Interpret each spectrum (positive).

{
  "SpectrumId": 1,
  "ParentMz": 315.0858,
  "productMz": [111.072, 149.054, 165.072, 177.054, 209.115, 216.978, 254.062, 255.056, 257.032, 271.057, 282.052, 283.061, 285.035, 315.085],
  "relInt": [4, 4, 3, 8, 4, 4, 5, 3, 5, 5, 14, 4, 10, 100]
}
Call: Best ion formula, uncertain: C17H15O6+. Eluted at 3.4 min.

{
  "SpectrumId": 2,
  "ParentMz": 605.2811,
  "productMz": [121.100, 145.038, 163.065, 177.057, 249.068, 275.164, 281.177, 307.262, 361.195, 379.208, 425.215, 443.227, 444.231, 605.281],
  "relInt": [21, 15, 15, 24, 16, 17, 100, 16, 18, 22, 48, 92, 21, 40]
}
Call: Mass differences fit C6H10O5 to 443.227, C6H12O6 to 425.215, C12H20O10 to 281.177. Eluted at 3.4 min.

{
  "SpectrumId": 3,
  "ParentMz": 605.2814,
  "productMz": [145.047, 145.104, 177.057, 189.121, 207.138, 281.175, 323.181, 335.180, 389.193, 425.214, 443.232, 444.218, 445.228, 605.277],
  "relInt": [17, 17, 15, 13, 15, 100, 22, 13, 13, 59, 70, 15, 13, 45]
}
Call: Mass differences fit C6H12O6 to 425.214, C12H20O10 to 281.175. Eluted at 3.4 min.

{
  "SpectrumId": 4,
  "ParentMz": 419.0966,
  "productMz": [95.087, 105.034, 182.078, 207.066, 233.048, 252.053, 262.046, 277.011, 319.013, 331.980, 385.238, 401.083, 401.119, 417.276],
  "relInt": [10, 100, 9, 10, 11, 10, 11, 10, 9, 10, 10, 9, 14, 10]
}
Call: The ion is C20H19O10+. Likely class: Organooxygen compounds. A better scan would help confirm this. (p = 0.97). Eluted at 3.5 min.
Peak assignments: 105.034: C7H5O+; 401.083: C20H17O9+

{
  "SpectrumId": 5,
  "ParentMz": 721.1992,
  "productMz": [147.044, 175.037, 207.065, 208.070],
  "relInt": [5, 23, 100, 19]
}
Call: Best ion formula, uncertain: C33H37O18+. (p = 0.67). Eluted at 3.6 min.
Peak assignments: 147.044: C9H7O2+; 175.037: C10H7O3+; 207.065: C11H11O4+

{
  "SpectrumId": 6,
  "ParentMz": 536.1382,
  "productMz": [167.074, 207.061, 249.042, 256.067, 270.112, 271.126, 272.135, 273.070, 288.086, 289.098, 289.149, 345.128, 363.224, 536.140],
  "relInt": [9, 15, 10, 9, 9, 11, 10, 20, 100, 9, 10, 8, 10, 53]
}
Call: Best ion formula, uncertain: C24H26NO13+. (p = 0.53). Eluted at 3.6 min.
Peak assignments: 256.067: C7H14NO9+; 270.112: C16H16NO3+; 288.086: C15H14NO5+; 289.098: C23H13+

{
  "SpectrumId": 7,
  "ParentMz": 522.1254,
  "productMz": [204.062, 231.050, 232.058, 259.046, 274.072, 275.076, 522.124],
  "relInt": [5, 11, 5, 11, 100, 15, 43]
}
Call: Tentative formulas, best first: C18H29NNaO13S+ (score 0.29, explains 83%); C15H30N3O13P2+ (score 0.08, explains 83%). Eluted at 3.7 min.

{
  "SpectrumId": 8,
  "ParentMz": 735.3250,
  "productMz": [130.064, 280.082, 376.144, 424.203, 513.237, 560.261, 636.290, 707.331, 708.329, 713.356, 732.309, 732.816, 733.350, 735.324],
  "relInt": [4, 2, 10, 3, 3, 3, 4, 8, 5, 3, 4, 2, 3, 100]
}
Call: [M+Na]+ of C37H44N8O7; a weak lead is Citrusin II, CC1NC(=O)C2CCCN2C(=O)CNC(=O)CNC(=O)C(Cc2c[nH]c3ccccc23)NC(=O)C(Cc2ccccc2)NC(=O)C2CCCN2C1=O or something close to it. A better scan would help confirm this. (p = 0.51). Eluted at 3.9 min.
Peak assignments: 130.064: C9H8N+; 707.331: C36H44N8NaO6+; 735.324: C37H44N8NaO7+ (precursor)

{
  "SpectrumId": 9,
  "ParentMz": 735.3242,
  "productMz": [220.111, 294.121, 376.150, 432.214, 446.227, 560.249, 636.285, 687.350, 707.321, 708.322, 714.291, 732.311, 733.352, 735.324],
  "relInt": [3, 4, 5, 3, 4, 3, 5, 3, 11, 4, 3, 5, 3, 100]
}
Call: [M+Na]+ of C37H44N8O7; a weak lead is Citrusin II, CC1NC(=O)C2CCCN2C(=O)CNC(=O)CNC(=O)C(Cc2c[nH]c3ccccc23)NC(=O)C(Cc2ccccc2)NC(=O)C2CCCN2C1=O or something close to it. A better scan would help confirm this. (p = 0.51). Eluted at 4.0 min.
Peak assignments: 707.321: C36H44N8NaO6+; 735.324: C37H44N8NaO7+ (precursor)

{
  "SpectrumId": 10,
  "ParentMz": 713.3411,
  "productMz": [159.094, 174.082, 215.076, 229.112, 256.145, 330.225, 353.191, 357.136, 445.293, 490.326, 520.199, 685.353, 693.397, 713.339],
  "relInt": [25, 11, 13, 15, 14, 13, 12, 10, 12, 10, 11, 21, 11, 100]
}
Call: C37H45N8O7+; most likely C37H44N8O7 as [M+H]+. No structure assigned. Likely class: Carboxylic acids and derivatives. A better scan would help confirm this. (p = 0.93). Eluted at 4.0 min.
Structure candidates for C37H44N8O7 [M+H]+, most likely first: CC1NC(=O)CNC(=O)CNC(=O)C(Cc2ccccc2)NC(=O)C(Cc2c[nH]c3ccccc23)NC(=O)C2CCCN2C(=O)C2CCCN2C1=O (in silico): 0.19; not listed: 0.81

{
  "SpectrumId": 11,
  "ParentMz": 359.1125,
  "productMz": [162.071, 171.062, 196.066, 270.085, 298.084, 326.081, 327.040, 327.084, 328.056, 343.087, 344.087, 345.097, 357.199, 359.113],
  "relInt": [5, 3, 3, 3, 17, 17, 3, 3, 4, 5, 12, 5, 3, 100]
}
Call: C19H19O7+; most likely C19H18O7 as [M+H]+. No structure assigned. Eluted at 4.1 min.

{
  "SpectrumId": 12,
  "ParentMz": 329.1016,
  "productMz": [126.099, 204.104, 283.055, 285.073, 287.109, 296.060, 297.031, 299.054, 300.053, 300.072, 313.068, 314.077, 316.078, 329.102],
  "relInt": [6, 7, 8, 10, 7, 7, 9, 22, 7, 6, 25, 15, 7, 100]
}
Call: Best ion formula, uncertain: C18H17O6+. Eluted at 4.1 min.

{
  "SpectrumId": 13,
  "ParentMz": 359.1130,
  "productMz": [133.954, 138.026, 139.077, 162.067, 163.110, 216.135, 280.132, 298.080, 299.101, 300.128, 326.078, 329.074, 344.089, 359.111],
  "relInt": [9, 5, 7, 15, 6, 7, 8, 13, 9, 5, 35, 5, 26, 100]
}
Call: C19H19O7+; most likely C19H18O7 as [M+H]+. No structure assigned. Likely class: Flavonoids. (p = 0.78). Eluted at 4.1 min.
Peak assignments: 163.110: C11H15O+; 359.111: C19H19O7+ (precursor)

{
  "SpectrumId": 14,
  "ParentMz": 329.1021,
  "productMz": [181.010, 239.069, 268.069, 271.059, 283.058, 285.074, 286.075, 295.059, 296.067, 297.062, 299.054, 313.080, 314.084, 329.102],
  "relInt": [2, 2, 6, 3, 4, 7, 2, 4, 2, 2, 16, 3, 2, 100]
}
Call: C18H17O6+; most likely C18H16O6 as [M+H]+. No structure assigned. (p = 0.90). Eluted at 4.1 min.
Peak assignments: 239.069: C15H11O3+; 271.059: C15H11O5+; 283.058: C16H11O5+; 285.074: C16H13O5+; 295.059: C17H11O5+; 299.054: C16H11O6+; 329.102: C18H17O6+ (precursor)
Structure candidates for C18H16O6 [M+H]+, most likely first: 4'-Hydroxy-5,6,7-trimethoxyflavone, COc1cc2oc(-c3ccc(O)cc3)cc(=O)c2c(OC)c1OC: 0.10; 6-hydroxy-2-(2,3,4-trimethoxyphenyl)chromen-4-one, COc1ccc(-c2cc(=O)c3cc(O)ccc3o2)c(OC)c1OC: 0.07; 2-(2-hydroxyphenyl)-5,6,7-trimethoxychromen-4-one, COc1cc2oc(-c3ccccc3O)cc(=O)c2c(OC)c1OC: 0.05; 1,2,7,8-tetramethoxyanthracene-9,10-dione, COc1ccc2c(c1OC)C(=O)c1c(ccc(OC)c1OC)C2=O: 0.05; 2-(4-hydroxyphenyl)-6,7,8-trimethoxychromen-4-one, COc1cc2c(=O)cc(-c3ccc(O)cc3)oc2c(OC)c1OC: 0.04; not listed: 0.69

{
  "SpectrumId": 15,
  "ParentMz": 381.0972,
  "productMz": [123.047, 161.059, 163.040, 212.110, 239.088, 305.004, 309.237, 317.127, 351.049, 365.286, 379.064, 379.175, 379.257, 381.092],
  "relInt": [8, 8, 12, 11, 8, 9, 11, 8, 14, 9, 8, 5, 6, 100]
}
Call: Best ion formula, uncertain: C19H18NaO7+. A better scan would help confirm this. Eluted at 4.1 min.

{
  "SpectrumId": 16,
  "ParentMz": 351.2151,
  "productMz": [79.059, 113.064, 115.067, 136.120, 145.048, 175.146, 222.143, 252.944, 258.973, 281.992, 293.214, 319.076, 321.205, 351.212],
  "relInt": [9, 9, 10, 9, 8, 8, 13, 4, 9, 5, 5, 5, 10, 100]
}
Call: Best ion formula, uncertain: C20H31O5+. A better scan would help confirm this. Eluted at 4.2 min.

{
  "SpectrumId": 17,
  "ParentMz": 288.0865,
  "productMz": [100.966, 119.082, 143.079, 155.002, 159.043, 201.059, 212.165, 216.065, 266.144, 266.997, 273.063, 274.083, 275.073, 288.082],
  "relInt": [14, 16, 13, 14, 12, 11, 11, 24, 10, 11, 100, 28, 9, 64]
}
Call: C15H14NO5+; most likely C15H13NO5 as [M+H]+. No structure assigned. A better scan would help confirm this. (p = 0.93). Eluted at 4.2 min.
Peak assignments: 159.043: C10H7O2+; 216.065: C12H10NO3+; 288.082: C15H14NO5+ (precursor)

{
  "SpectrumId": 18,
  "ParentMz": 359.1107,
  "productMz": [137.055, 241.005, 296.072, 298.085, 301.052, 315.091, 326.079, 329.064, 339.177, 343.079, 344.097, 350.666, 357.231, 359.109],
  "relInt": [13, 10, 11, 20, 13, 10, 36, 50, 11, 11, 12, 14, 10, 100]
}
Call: C19H19O7+; most likely C19H18O7 as [M+H]+. No structure assigned. Eluted at 4.2 min.

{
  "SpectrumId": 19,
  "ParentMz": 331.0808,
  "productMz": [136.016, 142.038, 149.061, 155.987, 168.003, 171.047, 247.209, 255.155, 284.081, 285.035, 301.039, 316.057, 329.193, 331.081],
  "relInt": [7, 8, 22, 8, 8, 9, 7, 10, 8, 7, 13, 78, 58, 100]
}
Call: Best ion formula, uncertain: C17H15O7+. Eluted at 4.2 min.

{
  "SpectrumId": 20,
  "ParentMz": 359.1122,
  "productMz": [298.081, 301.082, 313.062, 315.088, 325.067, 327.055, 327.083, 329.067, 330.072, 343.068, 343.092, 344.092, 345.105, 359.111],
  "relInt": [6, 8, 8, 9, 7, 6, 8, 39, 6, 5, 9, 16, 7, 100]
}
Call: C19H19O7+; most likely C19H18O7 as [M+H]+. No structure assigned. Eluted at 4.2 min.

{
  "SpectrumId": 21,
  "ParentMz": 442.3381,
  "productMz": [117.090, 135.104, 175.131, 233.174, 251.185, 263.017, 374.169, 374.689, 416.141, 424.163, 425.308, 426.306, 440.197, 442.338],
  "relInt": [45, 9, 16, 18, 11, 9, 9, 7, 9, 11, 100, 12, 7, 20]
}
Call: [M+NH4]+ of C21H44O8; a weak lead is PPG (7), CC(O)COC(C)COC(C)COC(C)COC(C)COC(C)COC(C)CO or something close to it. Likely class: Organooxygen compounds. (p = 0.55). Eluted at 4.2 min.
Peak assignments: 117.090: C6H13O2+; 175.131: C9H19O3+; 233.174: C12H25O4+; 251.185: C12H27O5+; 425.308: C21H45O8+; 426.306: C20H44NO8+; 442.338: C21H48NO8+ (precursor)
Structure candidates for C21H44O8 [M+NH4]+, most likely first: PPG (7), CC(O)COC(C)COC(C)COC(C)COC(C)COC(C)COC(C)CO: 0.22; OCCCOCCCOCCCOCCCOCCCOCCCOCCCO: 0.10; CC(O)COCC(C)OCC(C)OCC(C)OCC(C)OCC(C)OCC(C)O: 0.05; not listed: 0.63

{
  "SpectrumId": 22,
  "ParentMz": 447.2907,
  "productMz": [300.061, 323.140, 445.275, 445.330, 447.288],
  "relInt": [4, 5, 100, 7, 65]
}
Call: Best ion formula, uncertain: C21H44NaO8+. Another ion of the same compound would help confirm this. Eluted at 4.3 min.

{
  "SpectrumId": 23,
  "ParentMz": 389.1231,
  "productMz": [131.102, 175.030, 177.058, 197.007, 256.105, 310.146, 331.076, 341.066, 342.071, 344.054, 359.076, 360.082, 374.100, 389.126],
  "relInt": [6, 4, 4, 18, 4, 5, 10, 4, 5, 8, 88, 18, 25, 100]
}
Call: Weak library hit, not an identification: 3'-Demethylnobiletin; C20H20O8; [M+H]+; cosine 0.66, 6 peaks. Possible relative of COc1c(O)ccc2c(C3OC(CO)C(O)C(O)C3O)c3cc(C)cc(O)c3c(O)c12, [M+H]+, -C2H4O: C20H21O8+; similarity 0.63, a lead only. Eluted at 4.4 min.

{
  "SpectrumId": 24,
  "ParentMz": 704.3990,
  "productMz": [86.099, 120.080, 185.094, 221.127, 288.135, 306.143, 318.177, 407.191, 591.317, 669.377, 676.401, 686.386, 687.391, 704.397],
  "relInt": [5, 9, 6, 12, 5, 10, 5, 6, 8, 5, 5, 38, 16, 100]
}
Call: C34H54N7O9+; most likely C34H53N7O9 as [M+H]+. No structure assigned. Likely class: Carboxylic acids and derivatives. (p = 0.85). Eluted at 4.4 min.
Peak assignments: 120.080: C8H10N+; 221.127: C12H17N2O2+; 318.177: C12H24N5O5+; 676.401: C33H54N7O8+; 686.386: C34H52N7O8+; 704.397: C34H54N7O9+ (precursor)

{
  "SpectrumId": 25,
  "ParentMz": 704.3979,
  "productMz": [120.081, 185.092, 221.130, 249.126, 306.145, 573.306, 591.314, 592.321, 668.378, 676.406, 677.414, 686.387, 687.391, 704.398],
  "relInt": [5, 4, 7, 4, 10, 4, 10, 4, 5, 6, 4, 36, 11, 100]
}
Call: C34H54N7O9+; most likely C34H53N7O9 as [M+H]+. No structure assigned. Likely class: Carboxylic acids and derivatives. (p = 0.87). Eluted at 4.5 min.
Peak assignments: 120.081: C8H10N+; 185.092: C8H13N2O3+; 221.130: C17H17+; 249.126: C18H17O+; 668.378: C34H50N7O7+; 676.406: C33H54N7O8+; 686.387: C34H52N7O8+; 704.398: C34H54N7O9+ (precursor)

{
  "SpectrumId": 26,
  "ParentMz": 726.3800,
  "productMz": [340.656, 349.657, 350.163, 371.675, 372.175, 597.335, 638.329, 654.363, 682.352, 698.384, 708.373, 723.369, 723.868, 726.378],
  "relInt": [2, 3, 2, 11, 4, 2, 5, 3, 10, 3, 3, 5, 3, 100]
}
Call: C34H53N7NaO9+; most likely C34H53N7O9 as [M+Na]+. No structure assigned. (p = 0.74). Eluted at 4.5 min.
Peak assignments: 597.335: C29H46N6NaO6+; 654.363: C33H48N7O7+; 698.384: C33H53N7NaO8+; 708.373: C34H51N7NaO8+; 726.378: C34H53N7NaO9+ (precursor)

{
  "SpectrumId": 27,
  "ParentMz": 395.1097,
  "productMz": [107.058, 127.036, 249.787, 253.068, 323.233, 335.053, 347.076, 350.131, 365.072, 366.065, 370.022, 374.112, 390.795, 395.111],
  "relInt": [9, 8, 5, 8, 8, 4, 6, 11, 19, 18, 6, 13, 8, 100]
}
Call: The ion is C20H20NaO7+. A better scan would help confirm this. Eluted at 4.5 min.

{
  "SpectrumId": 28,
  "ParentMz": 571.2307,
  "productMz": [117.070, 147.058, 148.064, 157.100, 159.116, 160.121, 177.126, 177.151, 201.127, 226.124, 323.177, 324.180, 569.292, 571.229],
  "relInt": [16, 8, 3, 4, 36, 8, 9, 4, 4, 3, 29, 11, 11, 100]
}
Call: Not annotated. Eluted at 4.6 min.

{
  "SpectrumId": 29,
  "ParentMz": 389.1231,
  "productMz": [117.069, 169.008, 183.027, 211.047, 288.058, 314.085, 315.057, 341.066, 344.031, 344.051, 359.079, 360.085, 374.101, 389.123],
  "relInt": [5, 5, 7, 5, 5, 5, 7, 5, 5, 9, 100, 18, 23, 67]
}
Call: The ion is C20H21O8+. A better scan would help confirm this. Eluted at 4.6 min.

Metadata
Species: Citrus sinensis
Instrument: maXis 4G
Sample metadata: material: leaf; extract: ethanol (100%)
Title: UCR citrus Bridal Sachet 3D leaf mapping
